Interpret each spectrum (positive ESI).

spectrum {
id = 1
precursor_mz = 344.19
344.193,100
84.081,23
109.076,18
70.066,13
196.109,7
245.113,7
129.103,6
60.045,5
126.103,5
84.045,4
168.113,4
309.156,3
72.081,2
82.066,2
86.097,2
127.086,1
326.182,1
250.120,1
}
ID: Small ions: 129.103 C6H13N2O+, 127.086 C6H11N2O+, 126.103 C6H12N3+, 109.076 C6H9N2+, 86.097 C5H12N+, 84.081 C5H10N+, 84.045 C4H6NO+, 82.066 C5H8N+. Eluted at 39 s.

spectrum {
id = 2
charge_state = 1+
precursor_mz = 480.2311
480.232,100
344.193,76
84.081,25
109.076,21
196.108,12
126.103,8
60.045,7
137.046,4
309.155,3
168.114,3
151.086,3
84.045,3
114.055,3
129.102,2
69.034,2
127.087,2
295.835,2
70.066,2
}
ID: Small ions: 126.103 C6H12N3+, 109.076 C6H9N2+. Eluted at 39 s.

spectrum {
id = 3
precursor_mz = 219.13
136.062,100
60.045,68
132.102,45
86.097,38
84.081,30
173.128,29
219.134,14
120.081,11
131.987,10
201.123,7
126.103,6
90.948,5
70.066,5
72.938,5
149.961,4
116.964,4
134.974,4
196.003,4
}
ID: Small ions: 86.097 C5H12N+, 84.081 C5H10N+. Eluted at 39 s.

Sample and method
Species: Alternaria alternata
Instrument: Q Exactive Plus
Preparation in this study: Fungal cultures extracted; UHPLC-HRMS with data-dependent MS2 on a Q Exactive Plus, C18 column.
Method: UHPLC-HRMS ddMS2 C18 Q Exactive Plus
Data set: environmental fungi dataset 01
